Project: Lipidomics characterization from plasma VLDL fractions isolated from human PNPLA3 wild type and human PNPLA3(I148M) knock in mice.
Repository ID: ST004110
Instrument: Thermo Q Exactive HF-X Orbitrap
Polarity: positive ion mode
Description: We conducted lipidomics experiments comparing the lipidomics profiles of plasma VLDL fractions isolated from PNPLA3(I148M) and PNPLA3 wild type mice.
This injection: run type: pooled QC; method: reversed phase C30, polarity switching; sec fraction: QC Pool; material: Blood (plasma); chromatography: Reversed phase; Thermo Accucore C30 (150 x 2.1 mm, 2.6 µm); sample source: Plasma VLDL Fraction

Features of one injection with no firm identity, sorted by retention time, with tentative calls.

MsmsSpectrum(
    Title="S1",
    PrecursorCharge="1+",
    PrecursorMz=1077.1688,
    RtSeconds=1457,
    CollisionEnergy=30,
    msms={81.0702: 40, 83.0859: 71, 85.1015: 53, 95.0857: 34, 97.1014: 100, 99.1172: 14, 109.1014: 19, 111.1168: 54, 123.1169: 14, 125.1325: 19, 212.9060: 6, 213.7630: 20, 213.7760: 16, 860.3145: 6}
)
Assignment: Small ions: 125.1325 C9H17+, 123.1169 C9H15+, 111.1168 C8H15+, 109.1014 C8H13+, 99.1172 C7H15+, 97.1014 C7H13+, 95.0857 C7H11+, 85.1015 C6H13+, 83.0859 C6H11+, 81.0702 C6H9+.

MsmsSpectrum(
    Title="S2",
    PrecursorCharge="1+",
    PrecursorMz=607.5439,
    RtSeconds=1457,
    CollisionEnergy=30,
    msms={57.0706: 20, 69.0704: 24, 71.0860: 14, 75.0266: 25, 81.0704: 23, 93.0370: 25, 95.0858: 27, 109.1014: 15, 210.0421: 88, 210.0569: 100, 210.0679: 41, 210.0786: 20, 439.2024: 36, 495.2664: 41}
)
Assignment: Small ions: 109.1014 C8H13+, 95.0858 C7H11+, 81.0704 C6H9+, 71.0860 C5H11+, 69.0704 C5H9+.

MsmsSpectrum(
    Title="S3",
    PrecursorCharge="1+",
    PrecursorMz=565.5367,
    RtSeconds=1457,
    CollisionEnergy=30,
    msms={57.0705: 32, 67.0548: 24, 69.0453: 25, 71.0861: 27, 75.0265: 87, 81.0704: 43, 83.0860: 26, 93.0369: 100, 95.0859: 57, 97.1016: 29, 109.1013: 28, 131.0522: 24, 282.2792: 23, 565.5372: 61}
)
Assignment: Tentative formulas, best first: C37H73OS+ (71% of fragment height). Small ions: 109.1013 C8H13+, 97.1016 C7H13+, 95.0859 C7H11+, 83.0860 C6H11+, 81.0704 C6H9+, 71.0861 C5H11+, 69.0453 C3H5N2+, 67.0548 C5H7+. The spectrum may be mixed.

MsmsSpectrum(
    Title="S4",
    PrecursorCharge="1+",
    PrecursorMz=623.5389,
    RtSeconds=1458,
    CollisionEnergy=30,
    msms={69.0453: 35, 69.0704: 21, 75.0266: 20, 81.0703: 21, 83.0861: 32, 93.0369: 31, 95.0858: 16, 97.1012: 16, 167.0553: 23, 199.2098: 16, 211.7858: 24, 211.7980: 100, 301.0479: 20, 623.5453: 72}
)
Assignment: Small ions: 97.1012 C7H13+, 95.0858 C7H11+, 83.0861 C6H11+, 81.0703 C6H9+, 69.0704 C5H9+, 69.0453 C3H5N2+.

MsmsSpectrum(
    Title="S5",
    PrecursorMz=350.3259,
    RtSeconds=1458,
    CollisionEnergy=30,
    msms={56.0457: 17, 57.0704: (27, "C4H9+"), 63.0594: 16, 71.0861: (23, "C5H11+"), 85.1016: (25, "C6H13+"), 89.0600: 100, 133.0859: 19, 145.1282: 18, 151.0962: (60, "C6H15O4+"), 247.9452: 18, 301.1841: 19, 317.9378: 17, 333.0786: 17, 333.2784: 23}
)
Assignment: Tentatively 2-[2-(2-tridecoxyethoxy)ethoxy]ethanol, CCCCCCCCCCCCCOCCOCCOCCO or a related isomer (C19H40O4, [M+NH4]+). This scan alone may not settle the call.
Structure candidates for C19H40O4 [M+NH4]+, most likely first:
2-[2-(2-tridecoxyethoxy)ethoxy]ethanol, CCCCCCCCCCCCCOCCOCCOCCO: 0.66
other: 0.34

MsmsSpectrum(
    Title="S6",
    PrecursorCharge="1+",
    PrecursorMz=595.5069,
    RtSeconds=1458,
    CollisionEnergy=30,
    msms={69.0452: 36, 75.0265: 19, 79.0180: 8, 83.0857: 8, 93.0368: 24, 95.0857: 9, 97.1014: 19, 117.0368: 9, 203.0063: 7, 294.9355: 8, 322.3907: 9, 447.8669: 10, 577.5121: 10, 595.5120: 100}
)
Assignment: Small ions: 97.1014 C7H13+, 95.0857 C7H11+, 83.0857 C6H11+, 79.0180 C5H3O+, 69.0452 C3H5N2+.

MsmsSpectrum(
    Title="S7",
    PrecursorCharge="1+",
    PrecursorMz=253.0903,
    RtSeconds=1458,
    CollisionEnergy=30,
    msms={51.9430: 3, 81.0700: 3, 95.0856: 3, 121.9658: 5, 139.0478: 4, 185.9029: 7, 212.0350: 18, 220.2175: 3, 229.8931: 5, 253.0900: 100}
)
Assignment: Small ions: 95.0856 C7H11+, 81.0700 C6H9+.

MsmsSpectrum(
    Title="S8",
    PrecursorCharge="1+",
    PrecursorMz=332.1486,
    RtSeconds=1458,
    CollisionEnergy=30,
    msms={91.0544: (6, "C7H7+"), 101.9743: 4, 121.1243: 4, 149.0594: (100, "C9H9O2+"), 210.2392: 66, 235.1496: 4, 243.1859: 4, 303.2314: 4}
)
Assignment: Tentative composition C18H22NO5+.

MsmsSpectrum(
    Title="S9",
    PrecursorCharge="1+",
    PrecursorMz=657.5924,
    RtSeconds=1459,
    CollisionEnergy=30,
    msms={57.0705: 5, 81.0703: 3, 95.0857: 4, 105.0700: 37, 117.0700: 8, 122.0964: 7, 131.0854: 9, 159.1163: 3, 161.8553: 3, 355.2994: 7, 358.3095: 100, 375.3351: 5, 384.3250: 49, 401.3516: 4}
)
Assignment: Tentative composition C42H77N2O3+.

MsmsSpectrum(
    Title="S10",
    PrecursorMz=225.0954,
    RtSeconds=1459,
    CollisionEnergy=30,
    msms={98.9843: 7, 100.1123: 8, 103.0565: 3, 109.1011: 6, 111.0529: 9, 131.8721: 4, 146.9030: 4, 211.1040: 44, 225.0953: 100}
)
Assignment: Small ions: 109.1011 C8H13+.

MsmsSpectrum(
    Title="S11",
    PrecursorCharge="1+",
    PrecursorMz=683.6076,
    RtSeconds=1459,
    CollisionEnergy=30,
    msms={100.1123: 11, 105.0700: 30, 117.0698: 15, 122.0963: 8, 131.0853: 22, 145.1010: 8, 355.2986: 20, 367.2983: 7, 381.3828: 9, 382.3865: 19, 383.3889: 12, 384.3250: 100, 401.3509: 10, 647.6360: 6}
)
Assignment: Small ions: 145.1010 C11H13+, 131.0853 C10H11+, 122.0963 C8H12N+, 117.0698 C9H9+, 105.0700 C8H9+, 100.1123 C6H14N+.

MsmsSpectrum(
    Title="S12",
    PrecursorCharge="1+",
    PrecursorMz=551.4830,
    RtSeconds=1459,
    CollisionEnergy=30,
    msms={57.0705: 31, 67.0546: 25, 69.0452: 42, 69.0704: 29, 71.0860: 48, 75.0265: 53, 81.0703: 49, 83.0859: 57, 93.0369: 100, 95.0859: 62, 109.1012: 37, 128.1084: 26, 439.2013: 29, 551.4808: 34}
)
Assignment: Small ions: 109.1012 C8H13+, 95.0859 C7H11+, 83.0859 C6H11+, 81.0703 C6H9+, 71.0860 C5H11+, 69.0704 C5H9+, 69.0452 C3H5N2+, 67.0546 C5H7+.

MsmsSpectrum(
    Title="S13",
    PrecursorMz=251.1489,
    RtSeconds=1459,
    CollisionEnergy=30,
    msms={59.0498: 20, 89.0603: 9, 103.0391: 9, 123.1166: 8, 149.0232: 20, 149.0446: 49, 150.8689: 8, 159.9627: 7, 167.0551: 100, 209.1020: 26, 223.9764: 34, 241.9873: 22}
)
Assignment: Reads as siloxane background ion.

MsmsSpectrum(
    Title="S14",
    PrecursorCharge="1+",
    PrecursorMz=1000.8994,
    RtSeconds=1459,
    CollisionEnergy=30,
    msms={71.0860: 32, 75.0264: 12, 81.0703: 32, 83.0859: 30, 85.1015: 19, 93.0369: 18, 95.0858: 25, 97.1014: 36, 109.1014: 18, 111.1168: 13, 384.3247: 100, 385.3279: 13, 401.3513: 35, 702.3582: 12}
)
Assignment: Small ions: 111.1168 C8H15+, 109.1014 C8H13+, 97.1014 C7H13+, 95.0858 C7H11+, 85.1015 C6H13+, 83.0859 C6H11+, 81.0703 C6H9+, 71.0860 C5H11+.

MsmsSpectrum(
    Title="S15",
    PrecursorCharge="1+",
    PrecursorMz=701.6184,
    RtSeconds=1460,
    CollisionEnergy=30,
    msms={105.0700: (13, "C8H9+"), 117.0699: (8, "C9H9+"), 122.0964: (4, "C8H12N+"), 131.0854: (12, "C10H11+"), 145.1008: (5, "C11H13+"), 159.1164: 2, 173.1322: 2, 187.1474: 3, 201.1635: 3, 215.1787: 2, 355.2986: 16, 367.2984: 6, 384.3250: 100, 401.3517: 21}
)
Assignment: Tentative composition C44H81N2O4+. Likely class: Fatty Acyls.
Structure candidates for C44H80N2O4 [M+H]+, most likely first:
CCCCCCC(O)CCCCCCCCCCC(=O)NCc1cccc(CNC(=O)CCCCCCCCCCC(O)CCCCCC)c1: 0.51
other: 0.49

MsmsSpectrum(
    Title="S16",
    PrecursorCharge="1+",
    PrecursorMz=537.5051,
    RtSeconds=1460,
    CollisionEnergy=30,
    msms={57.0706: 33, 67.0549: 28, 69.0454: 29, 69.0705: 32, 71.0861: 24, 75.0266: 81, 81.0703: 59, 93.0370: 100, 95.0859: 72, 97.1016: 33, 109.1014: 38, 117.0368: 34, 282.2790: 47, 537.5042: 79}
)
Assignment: Tentative formulas, best first: C35H69OS+ (72% of fragment height). Small ions: 109.1014 C8H13+, 97.1016 C7H13+, 95.0859 C7H11+, 81.0703 C6H9+, 71.0861 C5H11+.

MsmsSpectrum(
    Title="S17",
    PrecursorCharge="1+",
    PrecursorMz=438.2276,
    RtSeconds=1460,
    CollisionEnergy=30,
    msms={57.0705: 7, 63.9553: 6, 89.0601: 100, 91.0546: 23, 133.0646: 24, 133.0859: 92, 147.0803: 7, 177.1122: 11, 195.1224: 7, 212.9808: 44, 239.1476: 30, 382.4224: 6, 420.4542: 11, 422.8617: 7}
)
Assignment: Small ions: 147.0803 C10H11O+, 133.0859 C6H13O3+, 133.0646 C9H9O+, 91.0546 C7H7+, 89.0601 C4H9O2+. Possible markers: 133.0859 (polyethylene glycol unit), 91.0546 (benzyl or tropylium), 89.0601 (polyethylene glycol unit). The spectrum may be mixed.

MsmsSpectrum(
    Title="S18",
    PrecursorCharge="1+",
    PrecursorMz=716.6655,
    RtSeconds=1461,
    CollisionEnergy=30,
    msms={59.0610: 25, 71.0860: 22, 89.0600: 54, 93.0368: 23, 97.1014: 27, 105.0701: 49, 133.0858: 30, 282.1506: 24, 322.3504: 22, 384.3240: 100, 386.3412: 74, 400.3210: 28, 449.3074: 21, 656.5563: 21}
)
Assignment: Small ions: 133.0858 C6H13O3+, 105.0701 C8H9+, 97.1014 C7H13+, 89.0600 C4H9O2+, 71.0860 C5H11+. Possible markers: 133.0858 (polyethylene glycol unit), 89.0600 (polyethylene glycol unit).

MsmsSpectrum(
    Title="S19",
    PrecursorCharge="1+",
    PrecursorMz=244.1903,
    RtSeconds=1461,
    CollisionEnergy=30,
    msms={81.0703: (55, "C6H9+"), 83.0859: (54, "C6H11+"), 85.0650: (20, "C5H9O+"), 95.0858: (45, "C7H11+"), 97.1013: (33, "C7H13+"), 107.0857: (35, "C8H11+"), 107.9670: 64, 121.1011: (40, "C9H13+"), 154.1223: (39, "C9H16NO+ (loss of C4H10O2)"), 157.0806: 20, 163.1480: (87, "C12H19+ (loss of CH7NO3)"), 171.1485: 32, 181.1583: (49, "C12H21O+ (loss of CH5NO2)"), 226.1792: 100}
)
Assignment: Ion C13H26NO3+, likely [M+H]+ of C13H25NO3; structure open.
Structure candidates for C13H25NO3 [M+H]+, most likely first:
12-formamidododecanoic acid, O=CNCCCCCCCCCCCC(=O)O: 0.08
N-Undecanoylglycine, CCCCCCCCCCC(=O)NCC(=O)O: 0.08
13-amino-13-oxotridecanoic acid, NC(=O)CCCCCCCCCCCC(=O)O (in silico): 0.03
other: 0.81

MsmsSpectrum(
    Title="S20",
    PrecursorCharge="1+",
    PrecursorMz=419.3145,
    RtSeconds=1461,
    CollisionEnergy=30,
    msms={57.0705: (43, "C4H9+"), 71.0860: (100, "C5H11+"), 85.0832: 9, 85.1016: (42, "C6H13+"), 95.0858: (14, "C7H11+"), 109.1012: (12, "C8H13+"), 111.1165: (14, "C8H15+"), 118.8482: 11, 149.0229: (58, "C8H5O3+"), 152.0226: 10, 177.0598: 10}
)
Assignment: Ion C26H43O4+, likely [M+H]+ of C26H42O4; structure open. Likely class: Benzene and substituted derivatives.
Structure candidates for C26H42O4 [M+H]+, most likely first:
Diisononyl phthalate, CC(C)CCCCCCOC(=O)c1ccccc1C(=O)OCCCCCCC(C)C: 0.30
Bis(3,5,5-trimethylhexyl) phthalate, CC(CCOC(=O)c1ccccc1C(=O)OCCC(C)CC(C)(C)C)CC(C)(C)C: 0.05
bis(2,4-dimethylheptyl) benzene-1,2-dicarboxylate, CCCC(C)CC(C)COC(=O)c1ccccc1C(=O)OCC(C)CC(C)CCC: 0.03
other: 0.62

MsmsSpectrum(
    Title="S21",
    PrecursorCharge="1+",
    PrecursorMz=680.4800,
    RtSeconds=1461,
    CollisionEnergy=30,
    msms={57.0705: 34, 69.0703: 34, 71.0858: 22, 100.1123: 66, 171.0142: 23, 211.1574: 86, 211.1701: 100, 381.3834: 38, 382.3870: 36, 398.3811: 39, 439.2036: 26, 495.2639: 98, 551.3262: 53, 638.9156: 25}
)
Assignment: Tentative composition C42H67NO4P+. This ion alone may not settle the call.

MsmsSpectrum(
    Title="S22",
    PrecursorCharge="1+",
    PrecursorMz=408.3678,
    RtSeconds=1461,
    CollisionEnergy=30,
    msms={79.0243: 12, 81.0191: (37, "CH5O4+"), 83.0860: (19, "C6H11+"), 87.0446: (12, "C4H7O2+"), 89.0601: 100, 91.0115: 12, 133.0859: 50, 195.1223: (64, "C8H19O5+"), 211.8098: 12, 250.1769: 17, 271.0117: 12, 272.2597: 14, 299.2043: 12, 322.2470: 12}
)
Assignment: Ion C22H50NO5+, likely [M+NH4]+ of C22H46O5; structure open. Likely class: Organooxygen compounds. This scan alone may not settle the call. The spectrum may be mixed.
Structure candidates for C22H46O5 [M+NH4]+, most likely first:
2-[2-[2-(2-tetradecoxyethoxy)ethoxy]ethoxy]ethanol, CCCCCCCCCCCCCCOCCOCCOCCOCCO: 0.24
other: 0.76

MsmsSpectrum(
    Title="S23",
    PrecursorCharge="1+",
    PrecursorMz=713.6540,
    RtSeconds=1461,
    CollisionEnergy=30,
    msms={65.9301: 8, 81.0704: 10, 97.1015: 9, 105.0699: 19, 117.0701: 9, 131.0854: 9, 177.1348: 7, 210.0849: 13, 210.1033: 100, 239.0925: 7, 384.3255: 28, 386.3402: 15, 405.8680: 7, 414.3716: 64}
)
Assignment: Small ions: 131.0854 C10H11+, 117.0701 C9H9+, 105.0699 C8H9+, 97.1015 C7H13+, 81.0704 C6H9+.

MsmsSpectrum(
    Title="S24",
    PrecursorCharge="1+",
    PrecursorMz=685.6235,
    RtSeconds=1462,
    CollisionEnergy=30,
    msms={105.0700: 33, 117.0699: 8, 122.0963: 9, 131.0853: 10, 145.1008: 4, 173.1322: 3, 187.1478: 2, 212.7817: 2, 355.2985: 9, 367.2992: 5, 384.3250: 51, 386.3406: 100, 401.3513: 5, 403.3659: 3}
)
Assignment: Tentative composition C44H81N2O3+.

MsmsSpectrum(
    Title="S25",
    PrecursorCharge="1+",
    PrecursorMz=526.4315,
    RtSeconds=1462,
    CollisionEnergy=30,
    msms={52.9884: 8, 53.0706: 10, 81.0704: (9, "C6H9+"), 89.0600: 100, 93.0369: 12, 123.9889: 8, 133.0857: 63, 177.1112: 14, 211.8714: 18, 211.8818: 86, 340.6970: 10, 509.4791: 12}
)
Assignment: Tentative composition C27H60NO8+. This spectrum alone may not be enough to confirm it.
Structure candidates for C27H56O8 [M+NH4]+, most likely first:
CCCCCCCCCCCCCOCCOCCOCCOCCOCCOCCOCCO: 0.10
CC(C)CCCCCCCCCCOCCOCCOCCOCCOCCOCCOCCO: 0.07
other: 0.83

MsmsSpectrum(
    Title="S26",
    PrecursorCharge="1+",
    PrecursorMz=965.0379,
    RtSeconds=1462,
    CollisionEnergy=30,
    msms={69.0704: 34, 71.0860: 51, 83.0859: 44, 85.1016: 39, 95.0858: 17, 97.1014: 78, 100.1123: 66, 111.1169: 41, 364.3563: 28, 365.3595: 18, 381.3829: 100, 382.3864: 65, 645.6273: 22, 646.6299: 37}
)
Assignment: Small ions: 111.1169 C8H15+, 100.1123 C6H14N+, 97.1014 C7H13+, 95.0858 C7H11+, 85.1016 C6H13+, 83.0859 C6H11+, 71.0860 C5H11+, 69.0704 C5H9+.

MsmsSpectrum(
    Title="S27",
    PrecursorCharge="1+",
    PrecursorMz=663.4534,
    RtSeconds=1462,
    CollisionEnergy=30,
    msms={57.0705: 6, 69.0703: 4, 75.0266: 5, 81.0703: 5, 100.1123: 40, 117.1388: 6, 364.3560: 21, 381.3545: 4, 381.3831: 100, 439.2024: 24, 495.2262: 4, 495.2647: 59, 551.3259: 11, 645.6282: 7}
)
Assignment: Ion C42H64O4P+, likely [M+H]+ of C42H63O4P; structure open.

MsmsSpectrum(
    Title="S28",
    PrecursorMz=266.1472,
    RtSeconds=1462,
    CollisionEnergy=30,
    msms={101.0600: (5, "C5H9O2+"), 140.0784: 6, 161.8197: 5, 213.1235: (11, "C10H17N2O3+ (loss of CH4NNa)"), 213.1380: 25, 213.1498: 8, 214.2747: 7, 221.1257: (100, "C10H18N2NaO2+ (loss of CH3NO)"), 266.1472: (81, "precursor")}
)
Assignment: Ion C11H21N3NaO3+, likely [M+Na]+ of C11H21N3O3; structure open. Likely class: Carboxylic acids and derivatives.

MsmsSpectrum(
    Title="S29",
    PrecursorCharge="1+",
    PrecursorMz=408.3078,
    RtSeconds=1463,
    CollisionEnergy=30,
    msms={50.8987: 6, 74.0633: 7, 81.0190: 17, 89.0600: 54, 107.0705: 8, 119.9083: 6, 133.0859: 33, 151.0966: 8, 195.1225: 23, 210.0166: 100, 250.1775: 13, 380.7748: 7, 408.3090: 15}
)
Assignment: Small ions: 151.0966 C6H15O4+, 133.0859 C6H13O3+, 107.0705 C4H11O3+, 89.0600 C4H9O2+. Possible markers: 133.0859 (polyethylene glycol unit), 89.0600 (polyethylene glycol unit). The spectrum may be mixed.
